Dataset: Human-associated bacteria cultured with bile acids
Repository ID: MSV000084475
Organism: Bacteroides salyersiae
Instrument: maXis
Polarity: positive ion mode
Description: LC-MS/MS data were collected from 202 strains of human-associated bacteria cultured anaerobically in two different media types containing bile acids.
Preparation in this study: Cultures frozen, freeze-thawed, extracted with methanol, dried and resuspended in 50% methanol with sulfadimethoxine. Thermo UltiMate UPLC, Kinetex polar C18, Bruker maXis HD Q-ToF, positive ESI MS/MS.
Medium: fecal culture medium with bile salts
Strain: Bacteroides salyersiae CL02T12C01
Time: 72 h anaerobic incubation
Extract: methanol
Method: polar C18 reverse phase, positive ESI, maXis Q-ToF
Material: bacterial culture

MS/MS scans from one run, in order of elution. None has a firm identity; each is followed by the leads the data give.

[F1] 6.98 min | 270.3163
85.1017/7.1[C6H13+ (loss of C12H27N)] 93.0710/4.4 102.1255/4.0 102.9508/2.8 118.9639/2.1 121.1019/3.4 135.9716/2.8 138.9467/2.6 148.0889/1.7 158.1538/2.8 177.0025/2.2 184.2119/8.9 186.2222/44.6[C12H28N+ (loss of C6H12)] 187.2209/7.2 219.8789/1.3 224.1154/1.4 254.2449/6.8 260.0057/4.4 268.1549/2.1 270.3153/100.0[precursor]
Result: Ion formula C18H40N+; adduct and structure open. Class: Organonitrogen compounds. A better scan would help confirm this.

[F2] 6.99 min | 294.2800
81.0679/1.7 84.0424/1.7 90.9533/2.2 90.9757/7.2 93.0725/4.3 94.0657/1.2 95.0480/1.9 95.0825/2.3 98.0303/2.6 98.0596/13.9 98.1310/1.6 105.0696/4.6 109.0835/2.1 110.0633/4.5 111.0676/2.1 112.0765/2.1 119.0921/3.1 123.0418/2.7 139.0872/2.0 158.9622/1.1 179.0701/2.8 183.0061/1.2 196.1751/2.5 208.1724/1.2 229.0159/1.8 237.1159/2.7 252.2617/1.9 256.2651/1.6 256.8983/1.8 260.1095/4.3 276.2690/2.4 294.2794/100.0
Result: Ion formula C19H36NO+; adduct and structure open.

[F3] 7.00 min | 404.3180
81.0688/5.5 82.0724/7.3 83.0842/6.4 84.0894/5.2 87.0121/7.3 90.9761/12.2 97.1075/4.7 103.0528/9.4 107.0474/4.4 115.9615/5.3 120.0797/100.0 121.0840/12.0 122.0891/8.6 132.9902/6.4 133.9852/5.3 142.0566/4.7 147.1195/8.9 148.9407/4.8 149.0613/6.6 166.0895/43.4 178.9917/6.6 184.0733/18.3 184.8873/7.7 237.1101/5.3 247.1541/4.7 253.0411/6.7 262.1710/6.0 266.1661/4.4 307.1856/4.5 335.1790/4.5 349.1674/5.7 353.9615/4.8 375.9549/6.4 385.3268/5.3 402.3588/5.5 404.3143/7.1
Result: Tentative composition C25H42NO3+.

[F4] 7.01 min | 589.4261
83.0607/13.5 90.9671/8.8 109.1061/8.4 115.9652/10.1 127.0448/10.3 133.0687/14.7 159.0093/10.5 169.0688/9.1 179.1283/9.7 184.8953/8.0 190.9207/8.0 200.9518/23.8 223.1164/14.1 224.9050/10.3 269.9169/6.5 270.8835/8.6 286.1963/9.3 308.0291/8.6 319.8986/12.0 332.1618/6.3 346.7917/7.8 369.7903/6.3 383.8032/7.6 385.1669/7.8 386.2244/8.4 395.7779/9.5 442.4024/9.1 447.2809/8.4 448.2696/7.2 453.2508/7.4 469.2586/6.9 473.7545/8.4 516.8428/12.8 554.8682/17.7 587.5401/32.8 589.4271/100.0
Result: Low-mass fragments fit 83.0607 C4H7N2+.

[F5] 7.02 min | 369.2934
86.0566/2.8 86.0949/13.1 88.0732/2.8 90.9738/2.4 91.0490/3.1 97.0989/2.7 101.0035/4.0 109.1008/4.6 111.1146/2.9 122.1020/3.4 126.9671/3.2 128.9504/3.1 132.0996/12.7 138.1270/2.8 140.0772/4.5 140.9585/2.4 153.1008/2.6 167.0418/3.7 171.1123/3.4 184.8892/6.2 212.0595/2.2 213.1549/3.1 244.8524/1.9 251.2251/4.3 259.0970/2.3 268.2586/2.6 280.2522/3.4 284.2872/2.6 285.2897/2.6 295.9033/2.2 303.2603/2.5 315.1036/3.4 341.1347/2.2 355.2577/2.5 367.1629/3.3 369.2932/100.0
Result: Low-mass fragments fit 138.1270 C9H16N+, 109.1008 C8H13+.
